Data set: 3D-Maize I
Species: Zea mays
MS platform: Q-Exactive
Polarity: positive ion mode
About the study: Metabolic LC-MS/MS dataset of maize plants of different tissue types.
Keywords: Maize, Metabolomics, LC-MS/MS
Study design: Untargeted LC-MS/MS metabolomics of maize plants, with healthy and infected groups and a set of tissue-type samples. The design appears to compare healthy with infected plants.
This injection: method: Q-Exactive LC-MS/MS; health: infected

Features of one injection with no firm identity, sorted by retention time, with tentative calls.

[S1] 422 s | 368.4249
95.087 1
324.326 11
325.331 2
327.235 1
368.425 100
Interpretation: Best ion formula, uncertain: C25H54N+. A better scan would help confirm this.

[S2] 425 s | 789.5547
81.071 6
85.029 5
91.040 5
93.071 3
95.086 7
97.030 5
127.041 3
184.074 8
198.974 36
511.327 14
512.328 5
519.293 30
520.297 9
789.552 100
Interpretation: Small ions: 95.086 C7H11+, 91.040 C3H7O3+, 85.029 C4H5O2+.

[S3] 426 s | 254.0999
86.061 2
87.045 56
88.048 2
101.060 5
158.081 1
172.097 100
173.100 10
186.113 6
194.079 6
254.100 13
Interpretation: [M+Na]+ of C10H17NO5; best candidate, uncertain: 2-[acetyl(2-acetyloxyethyl)amino]ethyl acetate, CC(=O)OCCN(CCOC(C)=O)C(C)=O. Estimated probability 0.65.
Peak assignments: 254.100 C10H17NNaO5+ precursor; 194.079 C8H13NNaO3+ (loss of C2H4O2); 186.113 C9H16NO3+ (loss of CHNaO2); 172.097 C8H14NO3+ (loss of C2H3NaO2); 101.060 C5H9O2+; 87.045 C4H7O2+
Chance of each structure for C10H17NO5 [M+Na]+: 2-[acetyl(2-acetyloxyethyl)amino]ethyl acetate, CC(=O)OCCN(CCOC(C)=O)C(C)=O (65%); other (35%)

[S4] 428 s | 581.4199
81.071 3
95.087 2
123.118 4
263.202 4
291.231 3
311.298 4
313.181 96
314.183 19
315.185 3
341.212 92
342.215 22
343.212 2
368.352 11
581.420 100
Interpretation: Best ion formula, uncertain: C37H57O5+. A better scan would help confirm this. Estimated probability 0.78.
Peak assignments: 581.420 C37H57O5+ precursor; 341.212 C22H29O3+; 313.181 C20H25O3+; 263.202 C17H27O2+; 123.118 C9H15+

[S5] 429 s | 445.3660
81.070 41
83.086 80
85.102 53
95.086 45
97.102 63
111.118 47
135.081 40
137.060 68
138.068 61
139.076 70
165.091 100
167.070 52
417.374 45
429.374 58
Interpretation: Best ion formula, uncertain: C29H49O3+. A better scan would help confirm this. Estimated probability 0.55.
Peak assignments: 417.374 C28H49O2+ (loss of CO); 167.070 C9H11O3+; 165.091 C10H13O2+; 139.076 C8H11O2+; 138.068 C8H10O2+•; 137.060 C8H9O2+; 135.081 C9H11O+; 97.102 C7H13+; 95.086 C7H11+; 85.102 C6H13+; 83.086 C6H11+; 81.070 C6H9+

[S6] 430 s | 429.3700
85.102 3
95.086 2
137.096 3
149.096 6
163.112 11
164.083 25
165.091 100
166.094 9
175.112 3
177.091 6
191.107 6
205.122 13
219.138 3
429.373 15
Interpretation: C29H49O2+; most likely C29H48O2 as [M+H]+. No structure assigned. Estimated probability 0.74.
Peak assignments: 429.373 C29H49O2+ precursor; 205.122 C13H17O2+; 191.107 C12H15O2+; 177.091 C11H13O2+; 165.091 C10H13O2+; 164.083 C10H12O2+•; 163.112 C11H15O+; 149.096 C10H13O+
Chance of each structure for C29H48O2 [M+H]+: C=C(C)CCCC(C)CCCC(C)CCCC1(C)CCc2c(C)c(O)c(C)c(C)c2O1 (30%); C=C(C)C(CCC(C)CCCC(C)C)CCC1(C)CCc2c(C)c(O)c(C)c(C)c2O1 (3%); other (67%)

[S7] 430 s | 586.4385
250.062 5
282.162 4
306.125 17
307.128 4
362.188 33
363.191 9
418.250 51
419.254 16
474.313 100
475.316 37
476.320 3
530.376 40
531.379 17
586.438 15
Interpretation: C36H61NO3P+; most likely C36H60NO3P as [M+H]+. No structure assigned. Estimated probability 0.83.
Peak assignments: 586.438 C36H61NO3P+ precursor; 530.376 C32H53NO3P+ (loss of C4H8); 474.313 C28H45NO3P+; 418.250 C24H37NO3P+; 362.188 C20H29NO3P+; 306.125 C16H21NO3P+; 250.062 C12H13NO3P+
Chance of each structure for C36H60NO3P [M+H]+: CCCCN(CCCC)P(=O)(Oc1ccc(C(C)(C)C)cc1C(C)(C)C)Oc1ccc(C(C)(C)C)cc1C(C)(C)C (in silico) (11%); CC(C)(C)c1cc(C(C)(C)C)c(OP(N)(=O)Oc2c(C(C)(C)C)cc(C(C)(C)C)cc2C(C)(C)C)c(C(C)(C)C)c1 (in silico) (3%); other (86%)

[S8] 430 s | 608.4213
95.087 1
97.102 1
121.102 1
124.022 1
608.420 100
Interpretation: C36H60NNaO3P+; most likely C36H60NO3P as [M+Na]+. No structure assigned. This ion alone may not settle the call. Estimated probability 0.77.
Peak assignments: 608.420 C36H60NNaO3P+ precursor; 121.102 C9H13+; 97.102 C7H13+; 95.087 C7H11+

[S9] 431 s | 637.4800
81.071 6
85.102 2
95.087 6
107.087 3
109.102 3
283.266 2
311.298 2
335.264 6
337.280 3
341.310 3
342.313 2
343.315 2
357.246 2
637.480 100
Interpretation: Best ion formula, uncertain: C39H66NaO5+. A better scan would help confirm this.

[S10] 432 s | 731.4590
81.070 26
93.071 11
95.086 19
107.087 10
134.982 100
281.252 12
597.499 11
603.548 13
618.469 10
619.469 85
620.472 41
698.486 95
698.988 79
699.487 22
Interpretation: Small ions: 95.086 C7H11+, 81.070 C6H9+.

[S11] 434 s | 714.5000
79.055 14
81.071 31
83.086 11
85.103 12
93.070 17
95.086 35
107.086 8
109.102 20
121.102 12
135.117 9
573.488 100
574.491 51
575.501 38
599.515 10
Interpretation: Small ions: 135.117 C10H15+, 121.102 C9H13+, 109.102 C8H13+, 107.086 C8H11+, 95.086 C7H11+, 93.070 C7H9+, 83.086 C6H11+, 79.055 C6H7+.

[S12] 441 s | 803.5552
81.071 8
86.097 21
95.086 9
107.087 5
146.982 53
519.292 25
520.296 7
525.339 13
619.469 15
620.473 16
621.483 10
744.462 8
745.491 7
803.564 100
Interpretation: Small ions: 95.086 C7H11+, 86.097 C5H12N+, 81.071 C6H9+.

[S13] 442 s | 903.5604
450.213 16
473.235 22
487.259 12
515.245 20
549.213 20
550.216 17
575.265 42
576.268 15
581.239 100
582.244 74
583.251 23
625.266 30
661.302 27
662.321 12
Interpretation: Best ion formula, uncertain: C55H75N4O7+. This spectrum alone may not be enough to confirm it. Estimated probability 0.65.
Peak assignments: 662.321 C40H44N3O6+; 661.302 C39H41N4O6+; 625.266 C35H37N4O7+; 581.239 C33H33N4O6+; 575.265 C35H35N4O4+; 549.213 C32H29N4O5+; 450.213 C21H30N4O7+•

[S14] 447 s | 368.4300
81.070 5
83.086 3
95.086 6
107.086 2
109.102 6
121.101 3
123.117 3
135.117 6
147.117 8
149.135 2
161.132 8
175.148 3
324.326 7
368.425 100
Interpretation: Small ions: 161.132 C12H17+, 147.117 C11H15+, 135.117 C10H15+, 123.117 C9H15+, 121.101 C9H13+, 109.102 C8H13+, 107.086 C8H11+, 95.086 C7H11+, 83.086 C6H11+, 81.070 C6H9+.

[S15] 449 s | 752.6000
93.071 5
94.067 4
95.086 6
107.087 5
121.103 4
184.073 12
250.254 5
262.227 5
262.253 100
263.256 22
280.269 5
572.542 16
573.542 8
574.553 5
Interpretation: A weak lead: HexCer 38:3;O2, C44H81NO8, [M+H]+. Estimated probability 0.51.
Peak assignments: 573.542 C42H69+; 572.542 C38H70NO2+; 262.253 C18H32N+; 250.254 C17H32N+; 184.073 C9H12O4+•; 95.086 C7H11+

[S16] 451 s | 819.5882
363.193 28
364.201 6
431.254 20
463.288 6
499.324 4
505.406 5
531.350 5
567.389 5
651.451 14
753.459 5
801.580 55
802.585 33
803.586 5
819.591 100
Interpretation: Best ion formula, uncertain: C53H80NaO5+. Estimated probability 0.59.
Peak assignments: 819.591 C53H80NaO5+ precursor; 802.585 C53H79NaO4+•; 801.580 C53H78NaO4+ (loss of H2O); 531.350 C35H47O4+; 505.406 C35H53O2+; 499.324 C34H43O3+; 463.288 C30H39O4+; 364.201 C22H29NaO3+•; 363.193 C22H28NaO3+

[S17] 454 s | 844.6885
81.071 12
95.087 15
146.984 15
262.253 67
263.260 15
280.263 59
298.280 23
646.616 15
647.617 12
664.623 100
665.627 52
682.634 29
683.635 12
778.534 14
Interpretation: A weak lead: HexCer 42:1;O4, C48H93NO10, [M+H]+. Estimated probability 0.61.
Peak assignments: 682.634 C42H84NO5+; 665.627 C46H81O2+; 664.623 C42H82NO4+; 647.617 C46H79O+; 646.616 C42H80NO3+; 280.263 C18H34NO+; 262.253 C18H32N+; 81.071 C6H9+

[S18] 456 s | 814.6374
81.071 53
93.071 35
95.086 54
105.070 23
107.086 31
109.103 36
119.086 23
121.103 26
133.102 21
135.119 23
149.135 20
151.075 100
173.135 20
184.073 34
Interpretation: Small ions: 133.102 C10H13+, 119.086 C9H11+, 107.086 C8H11+, 105.070 C8H9+, 95.086 C7H11+, 81.071 C6H9+.

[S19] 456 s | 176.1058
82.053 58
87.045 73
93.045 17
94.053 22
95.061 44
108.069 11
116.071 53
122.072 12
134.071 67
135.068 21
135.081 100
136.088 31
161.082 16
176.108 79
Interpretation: Best ion formula, uncertain: C11H14NO+.

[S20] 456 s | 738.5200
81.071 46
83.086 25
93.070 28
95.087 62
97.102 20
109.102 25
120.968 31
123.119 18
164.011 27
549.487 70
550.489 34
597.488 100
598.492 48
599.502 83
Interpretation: Small ions: 109.102 C8H13+, 97.102 C7H13+, 93.070 C7H9+, 83.086 C6H11+.

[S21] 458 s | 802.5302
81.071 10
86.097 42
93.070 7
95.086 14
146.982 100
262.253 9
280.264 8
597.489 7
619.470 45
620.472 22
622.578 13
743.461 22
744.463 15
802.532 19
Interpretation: Small ions: 95.086 C7H11+, 93.070 C7H9+, 86.097 C5H12N+.

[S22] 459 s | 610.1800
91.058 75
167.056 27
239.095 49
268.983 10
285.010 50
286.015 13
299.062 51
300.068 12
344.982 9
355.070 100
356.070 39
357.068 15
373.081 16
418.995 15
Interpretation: Reads as siloxane background ion. Estimated probability 0.95.

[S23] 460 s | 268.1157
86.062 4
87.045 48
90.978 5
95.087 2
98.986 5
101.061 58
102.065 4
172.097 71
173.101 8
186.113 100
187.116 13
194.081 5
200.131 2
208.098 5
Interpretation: C11H19NNaO5+; most likely C11H19NO5 as [M+Na]+. No structure assigned. This ion alone may not settle the call. Estimated probability 0.84.
Peak assignments: 208.098 C11H14NO3+ (loss of H5NaO2); 194.081 C10H12NO3+ (loss of CH7NaO2); 186.113 C9H16NO3+ (loss of C2H3NaO2); 172.097 C8H14NO3+ (loss of C3H5NaO2); 87.045 C4H7O2+

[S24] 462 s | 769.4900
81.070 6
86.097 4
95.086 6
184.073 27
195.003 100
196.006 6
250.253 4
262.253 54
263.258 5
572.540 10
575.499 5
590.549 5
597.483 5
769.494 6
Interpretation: Best ion formula, uncertain: C40H73NaO10P+.

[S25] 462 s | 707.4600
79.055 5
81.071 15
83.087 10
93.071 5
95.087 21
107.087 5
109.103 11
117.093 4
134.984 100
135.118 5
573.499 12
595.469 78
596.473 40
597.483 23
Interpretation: Best ion formula, uncertain: C38H69NaO8P+. A better scan would help confirm this. Estimated probability 0.74.
Peak assignments: 135.118 C10H15+; 134.984 C3H4O4P+; 79.055 C6H7+
Chance of each structure for C38H69O8P [M+Na]+: CCC=CCC=CCC=CCCCCCCCC(=O)OC(COC(=O)CCCCCCCCCCCCCCC)COP(=O)(O)OC (14%); CCC=CCC=CCC=CCCCCCCCCCC(=O)OC(COC(=O)CCCCCCCCCCCCC)COP(=O)(O)OC (8%); CCCCC=CCC=CCCCCCCCC(=O)OC(COC(=O)CCCCCCCC=CCCCCCCC)COP(=O)(O)OC (3%); other (75%)

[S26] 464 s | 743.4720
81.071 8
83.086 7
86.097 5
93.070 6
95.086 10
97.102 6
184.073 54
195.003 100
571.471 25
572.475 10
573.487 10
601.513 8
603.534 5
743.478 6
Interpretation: Small ions: 97.102 C7H13+, 95.086 C7H11+, 93.070 C7H9+, 86.097 C5H12N+, 83.086 C6H11+, 81.071 C6H9+.

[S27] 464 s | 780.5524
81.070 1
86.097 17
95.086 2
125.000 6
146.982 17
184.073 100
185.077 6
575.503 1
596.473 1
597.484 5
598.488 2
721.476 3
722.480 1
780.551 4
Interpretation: Likely the lipid PC 36:5 (C44H78NO8P, [M+H]+). Estimated probability 0.82.
Peak assignments: 780.551 C44H79NO8P+ precursor; 184.073 C5H15NO4P+; 125.000 C2H6O4P+; 86.097 C5H12N+

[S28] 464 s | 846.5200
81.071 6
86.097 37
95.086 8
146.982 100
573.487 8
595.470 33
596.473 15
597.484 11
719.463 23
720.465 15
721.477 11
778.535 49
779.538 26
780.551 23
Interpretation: Small ions: 95.086 C7H11+, 86.097 C5H12N+, 81.071 C6H9+.

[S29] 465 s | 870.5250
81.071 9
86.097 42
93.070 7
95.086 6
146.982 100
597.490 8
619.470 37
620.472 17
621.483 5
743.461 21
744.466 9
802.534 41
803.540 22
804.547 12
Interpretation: Small ions: 95.086 C7H11+, 93.070 C7H9+, 86.097 C5H12N+, 81.071 C6H9+.
